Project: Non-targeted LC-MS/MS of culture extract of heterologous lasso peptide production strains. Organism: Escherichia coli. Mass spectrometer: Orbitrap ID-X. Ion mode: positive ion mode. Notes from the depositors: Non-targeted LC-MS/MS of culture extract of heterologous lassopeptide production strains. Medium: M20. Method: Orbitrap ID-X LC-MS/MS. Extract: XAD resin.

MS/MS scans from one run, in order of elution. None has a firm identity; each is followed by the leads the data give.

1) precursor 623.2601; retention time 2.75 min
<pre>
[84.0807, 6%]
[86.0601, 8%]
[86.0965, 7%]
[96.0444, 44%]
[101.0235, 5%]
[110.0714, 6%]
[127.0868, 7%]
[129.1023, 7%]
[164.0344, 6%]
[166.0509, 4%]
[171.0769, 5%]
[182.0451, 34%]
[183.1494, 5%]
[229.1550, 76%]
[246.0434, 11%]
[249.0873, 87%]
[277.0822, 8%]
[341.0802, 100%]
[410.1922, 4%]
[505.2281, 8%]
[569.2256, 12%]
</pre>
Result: By mass alone: 129.1023 C6H13N2O+, 127.0868 C6H11N2O+, 110.0714 C5H8N3+, 101.0235 C4H5O3+, 96.0444 C5H6NO+, 86.0965 C5H12N+, 86.0601 C4H8NO+, 84.0807 C5H10N+. No confident formula. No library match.

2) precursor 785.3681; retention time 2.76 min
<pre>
[126.0550, 4%] [C6H8NO2+]
[133.0608, 6%] [C4H9N2O3+]
[195.1130, 8%] [C10H15N2O2+]
[199.1079, 6%] [C9H15N2O3+]
[227.1030, 24%] [C10H15N2O4+]
[246.1454, 6%]
[296.1246, 6%]
[296.1617, 7%]
[324.1560, 38%]
[340.1876, 8%]
[409.2459, 12%]
[437.2405, 17%]
[472.2406, 13%]
[522.2195, 9%]
[552.2672, 14%]
[569.2933, 100%]
[635.3037, 5%]
[653.3141, 12%] [C29H45N6O11+]
[785.3677, 5%] [C33H53N8O14+ (precursor)]
</pre>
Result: C33H53N8O14+; most likely C33H52N8O14 as [M+H]+. No structure assigned. (p = 0.81)

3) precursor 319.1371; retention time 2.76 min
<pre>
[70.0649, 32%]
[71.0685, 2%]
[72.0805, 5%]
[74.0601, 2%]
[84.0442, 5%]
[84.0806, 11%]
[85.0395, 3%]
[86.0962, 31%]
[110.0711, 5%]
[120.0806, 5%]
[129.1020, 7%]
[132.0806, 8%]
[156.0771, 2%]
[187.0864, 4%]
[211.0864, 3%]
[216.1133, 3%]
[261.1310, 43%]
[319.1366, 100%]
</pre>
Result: By mass alone: 132.0806 C9H10N+, 129.1020 C6H13N2O+, 120.0806 C8H10N+, 110.0711 C5H8N3+, 86.0962 C5H12N+, 85.0395 C3H5N2O+, 84.0806 C5H10N+, 84.0442 C4H6NO+, 72.0805 C4H10N+, 70.0649 C4H8N+. Possible markers: 86.0962 (leucine or isoleucine immonium), 84.0806 (lysine or pipecolate immonium), 70.0649 (proline immonium). Tentative formulas, best first: C10H19N6O6+ 0.15. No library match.

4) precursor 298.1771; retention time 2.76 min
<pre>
[69.0697, 8%] [C5H9+]
[70.0650, 100%] [C4H8N+]
[84.0806, 20%] [C5H10N+]
[86.0963, 30%] [C5H12N+]
[98.0963, 23%] [C6H12N+]
[167.1546, 14%] [C10H19N2+]
[195.1497, 4%] [C11H19N2O+]
</pre>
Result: C14H24N3O4+; most likely C14H23N3O4 as [M+H]+. No structure assigned. (p = 0.77)

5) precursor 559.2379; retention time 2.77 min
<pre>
[110.0713, 5%] [C5H8N3+]
[115.0213, 12%] [C5H7OS+]
[122.0713, 97%] [C6H8N3+]
[123.0792, 7%]
[124.0870, 6%] [C6H10N3+]
[131.0638, 5%] [C5H11N2S+]
[139.0979, 6%] [C6H11N4+]
[147.0588, 5%] [C5H11N2OS+]
[149.0745, 38%] [C5H13N2OS+]
[167.0930, 16%] [C7H11N4O+]
[253.1122, 11%] [C11H17N4OS+]
[261.1271, 7%]
[263.0905, 17%] [C12H13N3O4+•]
[270.1390, 32%] [C11H20N5OS+]
[281.1077, 6%]
[315.0948, 6%] [C12H19N4O2S2+]
[358.1370, 8%] [C14H24N5O2S2+]
[411.1642, 10%] [C17H27N6O2S2+]
[412.1482, 30%] [C17H26N5O3S2+]
[429.1742, 100%] [C17H29N6O3S2+]
[541.2256, 5%] [C23H37N6O5S2+]
[559.2365, 43%] [C23H39N6O6S2+ (precursor)]
</pre>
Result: C23H39N6O6S2+; most likely C23H38N6O6S2 as [M+H]+. No structure assigned. (p = 0.83).
Structure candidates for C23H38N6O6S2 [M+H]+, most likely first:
CC(=C(CCO)SSCCNC(=O)CCNC(=O)C(O)C(C)(C)CO)N(C=O)Cc1cnc(C)nc1N (in silico) (10%)
not listed (90%)

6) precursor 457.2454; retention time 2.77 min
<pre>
[70.0652, 96%] [C4H8N+]
[72.0809, 16%] [C4H10N+]
[86.0966, 8%] [C5H12N+]
[136.0760, 5%] [C8H10NO+]
[169.1340, 23%] [C9H17N2O+]
[185.1655, 9%] [C10H21N2O+]
[197.1290, 10%] [C10H17N2O2+]
[233.1294, 26%] [C13H17N2O2+]
[236.1402, 6%] [C12H18N3O2+]
[245.1140, 100%] [C10H17N2O5+]
[261.1242, 11%] [C14H17N2O3+]
[314.1875, 9%]
[342.1822, 26%] [C19H24N3O3+]
[457.2462, 6%] [C24H33N4O5+ (precursor)]
</pre>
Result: C24H33N4O5+; most likely C24H32N4O5 as [M+H]+. No structure assigned. (p = 0.76).
Structure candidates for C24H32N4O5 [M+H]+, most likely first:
Mabetailiamide, CC(C)C1NC(=O)C2CCCN2C(=O)C(Cc2ccc(O)cc2)NC(=O)C2CCCN2C1=O (20%)
not listed (80%)

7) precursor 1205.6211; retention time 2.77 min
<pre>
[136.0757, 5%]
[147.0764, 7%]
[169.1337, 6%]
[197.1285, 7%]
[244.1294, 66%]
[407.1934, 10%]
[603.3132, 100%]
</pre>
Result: Composition C58H85N12O16+; not identified further. Another ion of the same compound would help confirm this. Much of the strong signal is not assigned to this ion.

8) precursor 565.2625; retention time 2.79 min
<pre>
[84.0442, 5%] [C4H6NO+]
[84.0805, 8%] [C5H10N+]
[86.0598, 6%] [C4H8NO+]
[86.0961, 9%] [C5H12N+]
[87.0550, 21%] [C3H7N2O+]
[110.0711, 20%] [C5H8N3+]
[120.0805, 11%] [C8H10N+]
[129.1020, 7%] [C6H13N2O+]
[141.1019, 6%] [C7H13N2O+]
[167.0812, 5%] [C8H11N2O2+]
[199.1077, 8%] [C9H15N2O3+]
[207.1129, 42%] [C11H15N2O2+]
[212.1035, 4%] [C9H14N3O3+]
[217.1186, 100%] [C9H17N2O4+]
[235.1098, 8%]
[255.0983, 6%]
[266.1250, 5%] [C11H16N5O3+]
[297.1088, 10%]
[313.1503, 5%]
[314.1349, 4%] [C13H20N3O6+]
[314.1721, 21%] [C14H24N3O5+]
[331.1619, 11%] [C13H23N4O6+]
</pre>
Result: C25H37N6O9+; most likely C25H36N6O9 as [M+H]+. No structure assigned. A better scan would help confirm this. (p = 0.89)

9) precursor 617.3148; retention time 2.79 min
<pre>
[84.0443, 5%] [C4H6NO+]
[84.0807, 6%] [C5H10N+]
[86.0599, 4%] [C4H8NO+]
[86.0963, 16%] [C5H12N+]
[129.1022, 12%] [C6H13N2O+]
[171.1127, 14%] [C8H15N2O2+]
[177.0869, 9%] [C6H13N2O4+]
[199.1077, 20%] [C9H15N2O3+]
[203.1026, 17%] [C8H15N2O4+]
[226.1552, 4%] [C11H20N3O2+]
[231.0976, 27%] [C9H15N2O5+]
[244.1291, 10%] [C10H18N3O4+]
[256.1290, 6%] [C11H18N3O4+]
[274.1399, 100%] [C11H20N3O5+]
[323.1716, 4%] [C15H23N4O4+]
[387.2237, 7%]
</pre>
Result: Tentative composition C26H45N6O11+. The call may need more than this one scan. (p = 0.67)

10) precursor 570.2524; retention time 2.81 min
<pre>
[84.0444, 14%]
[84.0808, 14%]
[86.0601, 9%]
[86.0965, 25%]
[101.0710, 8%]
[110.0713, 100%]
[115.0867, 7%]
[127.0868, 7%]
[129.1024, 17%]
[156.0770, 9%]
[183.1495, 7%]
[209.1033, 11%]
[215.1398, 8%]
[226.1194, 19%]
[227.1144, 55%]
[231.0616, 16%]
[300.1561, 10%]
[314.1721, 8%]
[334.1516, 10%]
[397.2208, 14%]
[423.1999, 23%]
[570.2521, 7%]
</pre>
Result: By mass alone: 156.0770 C6H10N3O2+, 129.1024 C6H13N2O+, 127.0868 C6H11N2O+, 115.0867 C5H11N2O+, 110.0713 C5H8N3+, 101.0710 C4H9N2O+, 86.0965 C5H12N+, 86.0601 C4H8NO+, 84.0808 C5H10N+, 84.0444 C4H6NO+. Possible markers: 110.0713 (histidine immonium), 86.0965 (leucine or isoleucine immonium). No confident formula. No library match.

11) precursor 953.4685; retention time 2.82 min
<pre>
[126.0554, 6%] [C6H8NO2+]
[127.0869, 6%] [C6H11N2O+]
[128.0707, 7%] [C6H10NO2+]
[129.1026, 7%] [C6H13N2O+]
[138.0553, 6%] [C7H8NO2+]
[150.0552, 10%]
[151.0633, 12%]
[157.0977, 6%] [C7H13N2O2+]
[168.0664, 7%]
[170.0817, 14%]
[171.0769, 8%] [C7H11N2O3+]
[188.0923, 10%]
[214.0542, 19%]
[226.1200, 4%]
[229.1558, 100%] [C11H21N2O3+]
[249.0916, 59%]
[314.1745, 6%]
[477.2403, 52%]
[700.3173, 4%]
[953.4809, 14%]
</pre>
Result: C40H73N8O14S2+; most likely C20H36N4O7S as [2M+H]+. No structure assigned. Another ion of the same compound would help confirm this. (p = 0.75)

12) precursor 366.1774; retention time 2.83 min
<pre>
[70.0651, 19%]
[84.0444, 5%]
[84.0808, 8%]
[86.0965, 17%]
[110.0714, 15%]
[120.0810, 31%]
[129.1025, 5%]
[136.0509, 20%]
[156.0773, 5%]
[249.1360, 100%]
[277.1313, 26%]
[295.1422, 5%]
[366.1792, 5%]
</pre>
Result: By mass alone: 120.0810 C8H10N+, 110.0714 C5H8N3+, 86.0965 C5H12N+, 84.0808 C5H10N+, 70.0651 C4H8N+. Possible markers: 120.0810 (phenylalanine immonium), 110.0714 (histidine immonium), 86.0965 (leucine or isoleucine immonium). Tentative formulas, best first: C16H24N5O5+ 0.10. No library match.

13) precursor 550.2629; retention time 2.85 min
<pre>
[72.0805, 5%] [C4H10N+]
[84.0805, 10%] [C5H10N+]
[86.0962, 16%] [C5H12N+]
[110.0710, 100%] [C5H8N3+]
[129.1020, 13%] [C6H13N2O+]
[165.0659, 5%] [C8H9N2O2+]
[193.0608, 6%] [C9H9N2O3+]
[209.1034, 9%] [C9H13N4O2+]
[226.1188, 5%] [C10H16N3O3+]
[227.1142, 40%] [C9H15N4O3+]
[235.0828, 4%] [C10H11N4O3+]
[294.1819, 15%] [C15H24N3O3+]
[295.1852, 18%]
[304.1049, 6%] [C13H14N5O4+]
[322.1146, 4%] [C13H16N5O5+]
[322.1769, 13%]
[323.1801, 18%]
[415.2104, 10%]
[443.2050, 9%] [C21H27N6O5+]
[532.2520, 18%] [C24H34N7O7+]
</pre>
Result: Tentative composition C24H36N7O8+. (p = 0.53)

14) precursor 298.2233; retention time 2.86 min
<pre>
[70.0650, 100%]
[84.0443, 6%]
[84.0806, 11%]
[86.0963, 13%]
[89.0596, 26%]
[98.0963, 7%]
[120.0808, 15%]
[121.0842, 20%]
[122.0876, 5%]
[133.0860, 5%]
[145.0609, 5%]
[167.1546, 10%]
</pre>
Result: By mass alone: 167.1546 C10H19N2+, 98.0963 C6H12N+, 89.0596 C4H9O2+, 86.0963 C5H12N+, 84.0806 C5H10N+, 84.0443 C4H6NO+, 70.0650 C4H8N+. Possible markers: 89.0596 (polyethylene glycol unit), 70.0650 (proline immonium). No confident formula. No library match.

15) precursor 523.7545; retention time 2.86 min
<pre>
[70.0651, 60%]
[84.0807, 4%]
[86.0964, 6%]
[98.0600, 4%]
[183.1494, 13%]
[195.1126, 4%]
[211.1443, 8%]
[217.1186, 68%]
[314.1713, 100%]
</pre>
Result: By mass alone: 86.0964 C5H12N+, 70.0651 C4H8N+. Possible markers: 70.0651 (proline immonium). No confident formula. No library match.
